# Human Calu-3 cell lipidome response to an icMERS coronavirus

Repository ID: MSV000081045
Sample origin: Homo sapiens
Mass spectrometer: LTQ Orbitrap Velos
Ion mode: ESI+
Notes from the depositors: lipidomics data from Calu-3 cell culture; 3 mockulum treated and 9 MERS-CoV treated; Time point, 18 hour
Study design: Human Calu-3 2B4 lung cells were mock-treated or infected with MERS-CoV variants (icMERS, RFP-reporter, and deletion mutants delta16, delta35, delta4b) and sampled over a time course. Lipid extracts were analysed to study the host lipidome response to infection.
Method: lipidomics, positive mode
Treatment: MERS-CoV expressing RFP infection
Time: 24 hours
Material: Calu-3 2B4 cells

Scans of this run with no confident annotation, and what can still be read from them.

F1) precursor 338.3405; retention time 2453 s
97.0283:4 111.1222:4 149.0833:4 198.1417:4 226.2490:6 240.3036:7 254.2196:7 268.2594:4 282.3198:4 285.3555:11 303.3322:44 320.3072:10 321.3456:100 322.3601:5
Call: The ion is C22H44NO+. This scan alone may not settle the call. Much of the strong signal is not assigned to this ion.

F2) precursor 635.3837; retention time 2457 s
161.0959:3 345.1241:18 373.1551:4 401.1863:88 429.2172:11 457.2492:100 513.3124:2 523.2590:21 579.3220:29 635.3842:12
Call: Precursor loses C4H8 to 579.3220. Tentative formulas, best first: C39H56O5P+, score 0.48. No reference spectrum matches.

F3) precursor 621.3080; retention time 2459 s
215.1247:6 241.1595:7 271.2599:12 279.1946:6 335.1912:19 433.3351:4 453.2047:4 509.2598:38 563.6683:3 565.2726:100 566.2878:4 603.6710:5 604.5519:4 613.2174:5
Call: The ion is C33H51O7P2+. This scan alone may not settle the call. Much of the strong signal is not assigned to this ion.

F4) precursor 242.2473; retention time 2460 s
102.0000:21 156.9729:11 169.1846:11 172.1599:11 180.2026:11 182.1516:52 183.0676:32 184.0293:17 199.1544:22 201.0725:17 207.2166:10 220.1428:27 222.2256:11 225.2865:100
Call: Best ion formula, uncertain: C15H32NO+. This scan alone may not settle the call.

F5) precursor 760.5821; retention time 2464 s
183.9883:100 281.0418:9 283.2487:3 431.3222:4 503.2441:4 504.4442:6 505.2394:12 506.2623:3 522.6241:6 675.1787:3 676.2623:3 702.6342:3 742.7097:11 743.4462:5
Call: Best ion formula, uncertain: C42H83NO8P+. This scan alone may not settle the call.

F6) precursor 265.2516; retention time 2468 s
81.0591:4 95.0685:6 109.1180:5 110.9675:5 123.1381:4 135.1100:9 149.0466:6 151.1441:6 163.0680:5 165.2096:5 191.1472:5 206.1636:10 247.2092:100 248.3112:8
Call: The ion is C18H33O+. This scan alone may not settle the call. Much of the strong signal is not assigned to this ion.

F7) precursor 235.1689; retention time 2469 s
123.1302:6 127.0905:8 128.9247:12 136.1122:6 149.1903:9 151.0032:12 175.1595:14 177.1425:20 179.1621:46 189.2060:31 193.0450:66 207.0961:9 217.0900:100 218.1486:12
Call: Best ion formula, uncertain: C15H23O2+. This scan alone may not settle the call. Much of the strong signal is not assigned to this ion.

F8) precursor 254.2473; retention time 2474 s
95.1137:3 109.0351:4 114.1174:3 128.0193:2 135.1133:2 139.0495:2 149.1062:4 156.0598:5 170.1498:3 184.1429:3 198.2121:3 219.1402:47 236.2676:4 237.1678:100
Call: The ion is C16H32NO+. This scan alone may not settle the call. Much of the strong signal is not assigned to this ion.

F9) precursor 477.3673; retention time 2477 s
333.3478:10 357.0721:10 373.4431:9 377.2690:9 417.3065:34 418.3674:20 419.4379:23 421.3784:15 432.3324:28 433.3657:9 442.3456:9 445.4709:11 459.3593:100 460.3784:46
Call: Best ion formula, uncertain: C28H49N2O4+.

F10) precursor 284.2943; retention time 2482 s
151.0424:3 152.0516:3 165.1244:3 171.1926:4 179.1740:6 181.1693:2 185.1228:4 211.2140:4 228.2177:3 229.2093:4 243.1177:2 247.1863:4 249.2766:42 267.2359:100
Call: Best ion formula, uncertain: C18H38NO+.

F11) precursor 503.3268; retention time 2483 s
307.1089:13[C16H20O4P+] 335.1397:13[C18H24O4P+] 363.1710:40[C20H28O4P+] 391.2021:100[C22H32O4P+] 419.2335:4 447.2649:39[C26H40O4P+] 503.3327:3[precursor]
Call: [M+H]+ of C30H47O4P; best candidate, uncertain: bis(2,4-ditert-butylphenyl) ethyl phosphate, CCOP(=O)(Oc1ccc(C(C)(C)C)cc1C(C)(C)C)Oc1ccc(C(C)(C)C)cc1C(C)(C)C. Likely class: Organic phosphoric acids and derivatives.
Possible structures for C30H47O4P [M+H]+ (probability): bis(2,4-ditert-butylphenyl) ethyl phosphate, CCOP(=O)(Oc1ccc(C(C)(C)C)cc1C(C)(C)C)Oc1ccc(C(C)(C)C)cc1C(C)(C)C, p=65%; not listed, p=35%

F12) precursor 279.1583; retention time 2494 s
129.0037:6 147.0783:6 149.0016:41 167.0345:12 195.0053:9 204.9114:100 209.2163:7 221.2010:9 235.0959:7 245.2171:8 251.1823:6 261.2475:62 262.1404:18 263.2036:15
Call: The ion is C16H23O4+. This scan alone may not settle the call. Much of the strong signal is not assigned to this ion.

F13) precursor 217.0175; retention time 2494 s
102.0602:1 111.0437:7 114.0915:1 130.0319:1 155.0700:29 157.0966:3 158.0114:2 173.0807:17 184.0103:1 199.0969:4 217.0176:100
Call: By mass alone: 111.0437 C6H7O2+. Formula: undetermined. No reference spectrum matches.

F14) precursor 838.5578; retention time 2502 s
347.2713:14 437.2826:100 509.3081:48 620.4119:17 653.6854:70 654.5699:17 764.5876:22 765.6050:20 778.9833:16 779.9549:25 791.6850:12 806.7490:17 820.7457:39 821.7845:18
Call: Best ion formula, uncertain: C46H81NO10P+. This scan alone may not settle the call.

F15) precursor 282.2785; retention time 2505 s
95.0851:8[C7H11+] 97.1008:12[C7H13+] 109.1008:7[C8H13+] 111.1165:9[C8H15+] 114.0911:10[C6H12NO+] 121.1010:7[C9H13+] 128.1067:8[C7H14NO+] 135.1166:11[C10H15+] 142.1224:6[C8H16NO+] 149.1322:10[C11H17+] 163.1478:7 247.2417:36[C18H31+] 265.2521:31[C18H33O+] 282.2787:100[precursor]
Call: A weak lead: FA 18:1 amide, C18H35NO, [M+H]+.

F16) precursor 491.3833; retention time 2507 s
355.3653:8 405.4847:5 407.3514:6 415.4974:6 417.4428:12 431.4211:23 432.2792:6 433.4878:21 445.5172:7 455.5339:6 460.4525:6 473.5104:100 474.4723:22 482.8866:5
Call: Best ion formula, uncertain: C29H51N2O4+. This scan alone may not settle the call. Much of the strong signal is not assigned to this ion.

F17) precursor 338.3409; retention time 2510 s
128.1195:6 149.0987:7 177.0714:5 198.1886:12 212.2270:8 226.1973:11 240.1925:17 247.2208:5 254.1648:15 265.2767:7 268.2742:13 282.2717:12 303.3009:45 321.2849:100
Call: Best ion formula, uncertain: C22H44NO+. This scan alone may not settle the call.

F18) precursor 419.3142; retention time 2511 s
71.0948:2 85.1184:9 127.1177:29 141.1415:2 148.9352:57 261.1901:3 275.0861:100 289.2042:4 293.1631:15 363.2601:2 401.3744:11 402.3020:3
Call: The ion is C26H43O4+. This scan alone may not settle the call. Much of the strong signal is not assigned to this ion.

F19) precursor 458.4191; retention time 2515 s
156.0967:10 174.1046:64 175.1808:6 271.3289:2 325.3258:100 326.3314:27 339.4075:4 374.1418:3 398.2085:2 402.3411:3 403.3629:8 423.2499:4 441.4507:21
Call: The ion is C27H56NO4+. This scan alone may not settle the call.

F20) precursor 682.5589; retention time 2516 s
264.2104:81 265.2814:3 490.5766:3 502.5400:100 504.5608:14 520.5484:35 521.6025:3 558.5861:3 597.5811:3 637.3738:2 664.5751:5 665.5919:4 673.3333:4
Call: The ion is C40H76NO7+. This scan alone may not settle the call.

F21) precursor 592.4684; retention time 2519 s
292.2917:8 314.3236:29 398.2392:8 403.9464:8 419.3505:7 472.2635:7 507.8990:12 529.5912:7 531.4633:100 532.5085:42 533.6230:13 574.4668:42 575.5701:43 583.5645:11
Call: The ion is C32H67NO6P+. This scan alone may not settle the call.

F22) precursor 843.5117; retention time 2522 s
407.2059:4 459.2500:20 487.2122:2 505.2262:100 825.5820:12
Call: Best ion formula, uncertain: C46H77NaO10P+. This scan alone may not settle the call. Much of the strong signal is not assigned to this ion.

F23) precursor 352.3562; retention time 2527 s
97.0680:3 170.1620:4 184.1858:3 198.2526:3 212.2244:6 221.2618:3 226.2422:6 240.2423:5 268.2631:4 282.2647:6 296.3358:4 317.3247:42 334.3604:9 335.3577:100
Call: The ion is C23H46NO+. This scan alone may not settle the call.

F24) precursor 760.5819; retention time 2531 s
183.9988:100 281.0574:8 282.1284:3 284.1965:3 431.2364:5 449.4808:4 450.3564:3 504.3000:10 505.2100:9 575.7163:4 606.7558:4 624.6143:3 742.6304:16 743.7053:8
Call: The ion is C42H83NO8P+. This scan alone may not settle the call.

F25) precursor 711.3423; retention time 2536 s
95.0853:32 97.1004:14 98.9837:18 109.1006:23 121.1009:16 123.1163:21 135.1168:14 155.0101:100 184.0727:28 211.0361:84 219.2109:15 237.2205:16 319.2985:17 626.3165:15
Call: By mass alone: 135.1168 C10H15+, 123.1163 C9H15+, 121.1009 C9H13+, 109.1006 C8H13+, 97.1004 C7H13+, 95.0853 C7H11+. Formula: undetermined. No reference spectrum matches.

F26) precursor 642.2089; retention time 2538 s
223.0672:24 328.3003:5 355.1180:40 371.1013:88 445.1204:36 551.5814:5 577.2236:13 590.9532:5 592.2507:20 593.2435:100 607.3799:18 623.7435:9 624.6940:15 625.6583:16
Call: Likely siloxane background ion. This scan alone may not settle the call.

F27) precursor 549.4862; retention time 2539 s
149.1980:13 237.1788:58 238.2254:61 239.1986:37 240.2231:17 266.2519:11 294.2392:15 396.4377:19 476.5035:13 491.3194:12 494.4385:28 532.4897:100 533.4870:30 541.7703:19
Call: The ion is C35H65O4+. This scan alone may not settle the call. Much of the strong signal is not assigned to this ion.

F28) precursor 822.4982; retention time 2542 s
270.1573:3 325.1122:7 368.1342:29 370.2174:3 382.1052:12 386.1405:19[C27H18N2O+•] 548.2617:3 586.3386:100[C37H45N3NaO2+] 588.3719:4 601.4039:2 604.3281:45[C36H46NO7+] 765.5977:3 766.4984:34[C47H69NNaO6+] 804.7365:2
Call: Ion C48H69N3NaO7+, likely [M+Na]+ of C48H69N3O7; structure open. This scan alone may not settle the call.
Possible structures for C48H69N3O7 [M+Na]+ (probability): CC(C)(C)c1cc(Cn2c(=O)n(Cc3cc(C(C)(C)C)c(O)c(C(C)(C)C)c3)c(=O)n(Cc3cc(C(C)(C)C)c(O)c(C(C)(C)CO)c3)c2=O)cc(C(C)(C)C)c1O (in silico), p=5%; CC(C)(C)c1cc(Cn2c(=O)n(Cc3cc(C(C)(C)C)c(O)c(C(C)(C)C)c3)c(=O)n(C(O)c3cc(C(C)(C)C)c(O)c(C(C)(C)C)c3)c2=O)cc(C(C)(C)C)c1O (in silico), p=3%; CC(C)(C)c1cc(Cn2c(=O)n(Cc3cc(C(C)(C)C)c(O)c(C(C)(C)C)c3)c(=O)n(Cc3cc(C(C)(C)C)c(O)c(C(C)(C)C)c3O)c2=O)cc(C(C)(C)C)c1O (in silico), p=3%; not listed, p=89%

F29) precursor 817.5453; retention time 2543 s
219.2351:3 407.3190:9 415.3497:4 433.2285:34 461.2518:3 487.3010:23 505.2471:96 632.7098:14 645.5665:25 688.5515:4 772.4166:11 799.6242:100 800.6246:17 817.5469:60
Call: Best ion formula, uncertain: C48H73N4O7+. This ion alone may not settle the call.
